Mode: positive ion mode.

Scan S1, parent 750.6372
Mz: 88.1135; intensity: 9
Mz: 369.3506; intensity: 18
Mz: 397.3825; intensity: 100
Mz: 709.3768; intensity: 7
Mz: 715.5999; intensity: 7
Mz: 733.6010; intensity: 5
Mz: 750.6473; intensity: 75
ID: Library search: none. Ranked ion formulas (unconfirmed): C49H84NO4+, score 0.62. If C49H84NO4+: fragments: 715.5999 C49H79O3+, 397.3825 C29H49+, 369.3506 C27H45+. RT 9.1 min.

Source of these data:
Source: Rattus norvegicus
Study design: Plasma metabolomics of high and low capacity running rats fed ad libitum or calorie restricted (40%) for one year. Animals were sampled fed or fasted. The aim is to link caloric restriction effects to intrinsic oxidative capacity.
This injection: genotype: low capacity runner; feeding state: Fast; treatment: ad libitum feeding; material: plasma; time: 52 weeks of diet; method: reversed phase LC-QTOF
Dataset: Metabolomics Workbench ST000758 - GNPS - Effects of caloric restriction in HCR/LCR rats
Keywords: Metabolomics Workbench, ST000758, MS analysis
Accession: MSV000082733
